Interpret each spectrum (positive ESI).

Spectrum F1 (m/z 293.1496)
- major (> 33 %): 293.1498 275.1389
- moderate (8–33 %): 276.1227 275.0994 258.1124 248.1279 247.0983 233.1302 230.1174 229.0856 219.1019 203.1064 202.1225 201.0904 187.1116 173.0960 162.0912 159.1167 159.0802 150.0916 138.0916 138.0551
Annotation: The ion is C15H21N2O4+. Retention 2.7 min.
Chance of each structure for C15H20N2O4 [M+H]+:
Bripiodionen, CC(C)C1OC(=C2C(=O)C(CC(N)=O)N=C2O)C=CC1C, p=0.11
Epiderstatin, CC1CC(C)C(O)=NC1=CC(=O)CC1CC(=O)N=C(O)C1, p=0.11
none of these, p=0.78

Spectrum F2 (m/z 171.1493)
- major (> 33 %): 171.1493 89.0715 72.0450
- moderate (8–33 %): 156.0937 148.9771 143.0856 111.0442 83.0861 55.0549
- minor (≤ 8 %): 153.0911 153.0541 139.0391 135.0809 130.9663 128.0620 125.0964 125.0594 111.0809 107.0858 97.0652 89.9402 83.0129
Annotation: [M+H]+ of C9H18N2O; best candidate, uncertain: 3-Cyclohexyl-1,1-dimethylurea, CN(C)C(=O)NC1CCCCC1. Retention 2.7 min.
Chance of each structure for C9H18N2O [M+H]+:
3-Cyclohexyl-1,1-dimethylurea, CN(C)C(=O)NC1CCCCC1, p=0.64
none of these, p=0.36

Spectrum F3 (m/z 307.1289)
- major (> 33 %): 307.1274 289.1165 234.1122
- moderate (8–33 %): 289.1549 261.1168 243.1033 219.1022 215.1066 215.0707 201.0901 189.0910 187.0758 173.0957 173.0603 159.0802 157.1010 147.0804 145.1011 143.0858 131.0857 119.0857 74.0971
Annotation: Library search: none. No formula scored well. Fragments with one fitting formula: 143.0858 C11H11+, 131.0857 C10H11+, 119.0857 C9H11+, 74.0971 C4H12N+. Retention 2.7 min.

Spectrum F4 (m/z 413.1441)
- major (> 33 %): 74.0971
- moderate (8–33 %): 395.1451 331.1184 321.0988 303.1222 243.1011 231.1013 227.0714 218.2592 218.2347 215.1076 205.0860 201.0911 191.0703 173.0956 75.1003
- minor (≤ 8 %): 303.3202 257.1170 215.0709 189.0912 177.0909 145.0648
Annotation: Ion formula probably C19H25O10+. Much of the strong signal is not assigned to this ion. Retention 2.9 min.

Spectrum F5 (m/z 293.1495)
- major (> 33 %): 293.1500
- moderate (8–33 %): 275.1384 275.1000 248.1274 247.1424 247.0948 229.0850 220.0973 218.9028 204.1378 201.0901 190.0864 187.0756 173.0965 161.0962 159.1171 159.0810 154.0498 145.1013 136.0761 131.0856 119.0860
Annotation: The ion is C15H21N2O4+. A better scan would help confirm this. Retention 2.9 min.
Chance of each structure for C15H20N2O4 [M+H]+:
Bripiodionen, CC(C)C1OC(=C2C(=O)C(CC(N)=O)N=C2O)C=CC1C, p=0.10
Epiderstatin, CC1CC(C)C(O)=NC1=CC(=O)CC1CC(=O)N=C(O)C1, p=0.09
none of these, p=0.81

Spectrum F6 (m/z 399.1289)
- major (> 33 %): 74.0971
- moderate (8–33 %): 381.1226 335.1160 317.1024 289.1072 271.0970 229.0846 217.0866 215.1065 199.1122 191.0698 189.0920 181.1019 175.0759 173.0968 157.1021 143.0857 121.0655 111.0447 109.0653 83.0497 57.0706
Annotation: Ion formula probably C18H23O10+. A better scan would help confirm this. Retention 2.9 min.

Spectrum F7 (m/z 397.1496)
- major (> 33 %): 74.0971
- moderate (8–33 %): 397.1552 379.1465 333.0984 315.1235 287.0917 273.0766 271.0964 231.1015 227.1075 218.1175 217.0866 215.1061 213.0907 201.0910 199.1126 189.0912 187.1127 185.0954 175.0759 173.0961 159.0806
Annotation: Ion formula probably C19H25O9+. Retention 2.9 min.
Chance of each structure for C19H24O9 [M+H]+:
CC(=O)OCC12C(C=C(C)C(=O)C1O)OC1C(O)C(OC(C)=O)C2(C)C12CO2, p=0.29
CC1=CC2OC3C(OC(=O)CCC(=O)O)CC(C)(C34CO4)C2(CO)C(O)C1=O, p=0.13
CC(=O)OC1C(=O)C(C)=CC2OC3C(O)C(OC(C)=O)C(C)(C34CO4)C21CO, p=0.05
none of these, p=0.53

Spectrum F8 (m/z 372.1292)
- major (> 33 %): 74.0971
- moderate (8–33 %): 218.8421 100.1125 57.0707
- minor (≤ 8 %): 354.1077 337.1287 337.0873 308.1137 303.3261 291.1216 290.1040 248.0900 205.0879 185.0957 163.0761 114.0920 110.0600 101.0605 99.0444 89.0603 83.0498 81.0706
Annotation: Ion formula probably C16H22NO9+. A better scan would help confirm this. Retention 3.0 min.

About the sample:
Source given for the study: environmental samples
Acquired on: Q Exactive HF
Preparation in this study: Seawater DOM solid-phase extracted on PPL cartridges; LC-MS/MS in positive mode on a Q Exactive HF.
Extract: PPL solid-phase extraction
Setting: ocean cast 12
Material: seawater dissolved organic matter
Method: LC-MS/MS positive mode, Q Exactive HF
Data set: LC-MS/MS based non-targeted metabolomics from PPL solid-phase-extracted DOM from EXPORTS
